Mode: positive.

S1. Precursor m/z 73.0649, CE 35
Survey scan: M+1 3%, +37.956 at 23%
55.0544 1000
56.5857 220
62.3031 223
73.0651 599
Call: Ion C4H9O+, likely [M+H]+ of C4H8O; structure open. Class: Organooxygen compounds. This scan alone may not settle the call. (p = 0.88). tR 1.3 min.
Structure candidates for C4H8O [M+H]+, most likely first: Butanone, CCC(C)=O: 0.42 | 2-methylpropanal, CC(C)C=O: 0.10 | other: 0.48
Assigned peaks: m/z 73.0651 C4H9O+ (precursor) | m/z 55.0544 C4H7+

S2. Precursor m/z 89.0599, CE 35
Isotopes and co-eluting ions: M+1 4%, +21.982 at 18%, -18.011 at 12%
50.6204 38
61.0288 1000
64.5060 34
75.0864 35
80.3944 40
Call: The ion is C4H9O2+. This scan alone may not settle the call. (p = 0.97). tR 1.3 min.
Structure candidates for C4H8O2 [M+H]+, most likely first: Ethyl acetate, CCOC(C)=O: 0.27 | other: 0.73
Assigned peaks: m/z 61.0288 C2H5O2+

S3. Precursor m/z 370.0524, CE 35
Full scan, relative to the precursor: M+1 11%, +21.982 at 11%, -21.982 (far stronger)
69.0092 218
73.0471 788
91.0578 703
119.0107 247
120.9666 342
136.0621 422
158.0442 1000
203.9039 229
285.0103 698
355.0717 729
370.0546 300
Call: Tentatively adenosine 5'-monophosphate, Nc1ncnc2c1ncn2C1OC(COP(=O)(O)O)C(O)C1O (C10H14N5O7P, [M+Na]+). tR 1.3 min.

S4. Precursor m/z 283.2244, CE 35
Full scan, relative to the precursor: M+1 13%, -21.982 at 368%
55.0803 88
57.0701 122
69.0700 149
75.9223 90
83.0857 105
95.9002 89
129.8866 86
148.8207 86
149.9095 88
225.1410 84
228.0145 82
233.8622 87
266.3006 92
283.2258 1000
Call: The ion is C15H32NaO3+. Another ion of the same compound would help confirm this. tR 1.3 min.

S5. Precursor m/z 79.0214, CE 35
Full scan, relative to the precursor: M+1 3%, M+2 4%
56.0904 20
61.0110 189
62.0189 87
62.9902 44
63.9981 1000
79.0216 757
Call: [M+H]+ of C2H6OS: Dimethyl sulfoxide, C[S+](C)[O-]. (p = 0.90). tR 1.4 min.
Structure candidates for C2H6OS [M+H]+, most likely first: Dimethyl sulfoxide, C[S+](C)[O-]: 0.90 | other: 0.10
Assigned peaks: m/z 79.0216 C2H7OS+ (precursor) | m/z 62.9902 CH3OS+ | m/z 61.0110 C2H5S+

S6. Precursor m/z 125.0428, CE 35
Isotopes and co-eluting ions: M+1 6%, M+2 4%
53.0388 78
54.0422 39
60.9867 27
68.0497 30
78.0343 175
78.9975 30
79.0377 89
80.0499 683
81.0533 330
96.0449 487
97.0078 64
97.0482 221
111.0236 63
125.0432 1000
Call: Likely nicotinic acid, O=C(O)c1cccnc1 (C6H5NO2, [M+H]+). Class: Pyridines and derivatives. The selected precursor is its M+1 isotope peak. (p = 0.70). tR 1.4 min.

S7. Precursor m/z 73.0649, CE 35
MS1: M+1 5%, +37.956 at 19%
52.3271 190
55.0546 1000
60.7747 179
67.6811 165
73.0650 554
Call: The ion is C4H9O+. This scan alone may not settle the call. (p = 0.98). tR 1.4 min.
Structure candidates for C4H8O [M+H]+, most likely first: 2-methylpropanal, CC(C)C=O: 0.13 | Butanone, CCC(C)=O: 0.07 | Butanal, CCCC=O: 0.03 | other: 0.77
Assigned peaks: m/z 73.0650 C4H9O+ (precursor) | m/z 55.0546 C4H7+

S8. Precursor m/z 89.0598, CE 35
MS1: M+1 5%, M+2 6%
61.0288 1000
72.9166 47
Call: The ion is C4H9O2+. This scan alone may not settle the call. (p = 0.98). tR 1.4 min.
Structure candidates for C4H8O2 [M+H]+, most likely first: Ethyl acetate, CCOC(C)=O: 0.27 | other: 0.73
Assigned peaks: m/z 61.0288 C2H5O2+

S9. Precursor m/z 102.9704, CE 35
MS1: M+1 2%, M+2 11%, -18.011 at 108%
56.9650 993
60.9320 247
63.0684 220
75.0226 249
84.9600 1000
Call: Reads as inorganic or metal-containing ion. (p = 0.65). tR 1.4 min.

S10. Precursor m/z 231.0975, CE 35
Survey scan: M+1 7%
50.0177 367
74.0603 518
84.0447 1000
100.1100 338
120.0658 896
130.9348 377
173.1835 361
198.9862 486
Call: The ion is C9H15N2O5+. Class: Carboxylic acids and derivatives. This scan alone may not settle the call. (p = 0.97). tR 1.4 min.
Structure candidates for C9H14N2O5 [M+H]+, most likely first: CC(O)C(NC(=O)C1CCC(=O)N1)C(=O)O: 0.11 | other: 0.89
Assigned peaks: m/z 120.0658 C4H10NO3+ | m/z 84.0447 C4H6NO+ | m/z 74.0603 C3H8NO+

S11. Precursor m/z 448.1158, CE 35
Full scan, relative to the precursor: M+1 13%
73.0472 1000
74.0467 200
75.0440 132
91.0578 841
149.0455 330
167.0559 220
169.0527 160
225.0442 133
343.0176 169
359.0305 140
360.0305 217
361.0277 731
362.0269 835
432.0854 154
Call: Reads as metal adduct ion. (p = 0.89). tR 1.4 min.

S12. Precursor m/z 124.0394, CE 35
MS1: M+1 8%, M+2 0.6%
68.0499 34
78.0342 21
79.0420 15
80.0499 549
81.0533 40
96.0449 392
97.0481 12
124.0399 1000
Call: Likely nicotinic acid, O=C(O)c1cccnc1 (C6H5NO2, [M+H]+). Class: Pyridines and derivatives. (p = 0.74). tR 1.4 min.
Structure candidates for C6H5NO2 [M+H]+, most likely first: nicotinic acid, O=C(O)c1cccnc1: 0.74 | Isonicotinic acid, O=C(O)c1ccncc1: 0.07 | 1,4-dihydrofuro[3,4-b]pyrrol-6-one, O=C1OCc2cc[nH]c21: 0.03 | other: 0.16
Assigned peaks: m/z 124.0399 C6H6NO2+ (precursor) | m/z 96.0449 C5H6NO+ | m/z 80.0499 C5H6N+ | m/z 68.0499 C4H6N+

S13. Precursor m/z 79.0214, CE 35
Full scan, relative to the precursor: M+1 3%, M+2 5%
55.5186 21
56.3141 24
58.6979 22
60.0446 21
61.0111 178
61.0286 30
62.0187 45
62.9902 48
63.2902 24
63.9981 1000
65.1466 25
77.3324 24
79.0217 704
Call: Likely Dimethyl sulfoxide, C[S+](C)[O-] (C2H6OS, [M+H]+). This scan alone may not settle the call. (p = 0.84). tR 1.4 min.
Structure candidates for C2H6OS [M+H]+, most likely first: Dimethyl sulfoxide, C[S+](C)[O-]: 0.84 | other: 0.16
Assigned peaks: m/z 79.0217 C2H7OS+ (precursor) | m/z 62.9902 CH3OS+ | m/z 61.0111 C2H5S+

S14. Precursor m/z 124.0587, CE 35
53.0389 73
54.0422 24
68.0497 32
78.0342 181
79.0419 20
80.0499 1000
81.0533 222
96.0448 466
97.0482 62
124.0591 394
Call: Likely Nicotinamide, NC(=O)c1cccnc1 (C6H6N2O, [M+H]+). Class: Pyridines and derivatives. The selected precursor is its M+1 isotope peak. (p = 0.85) The spectrum may be mixed. tR 1.5 min.

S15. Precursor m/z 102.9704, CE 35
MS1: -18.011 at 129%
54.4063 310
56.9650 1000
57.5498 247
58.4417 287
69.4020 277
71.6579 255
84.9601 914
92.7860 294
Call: Reads as inorganic or metal-containing ion. (p = 0.80). tR 1.5 min.

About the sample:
Source: Vibrio cholerae
Mass spectrometer: Thermo Fusion Orbitrap
Study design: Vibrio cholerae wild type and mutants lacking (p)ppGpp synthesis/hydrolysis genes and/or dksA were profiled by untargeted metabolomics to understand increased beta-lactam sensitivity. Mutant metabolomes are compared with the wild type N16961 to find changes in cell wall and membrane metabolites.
Method: rp pos
Strain: N16961 background
Material: bacterial cells
This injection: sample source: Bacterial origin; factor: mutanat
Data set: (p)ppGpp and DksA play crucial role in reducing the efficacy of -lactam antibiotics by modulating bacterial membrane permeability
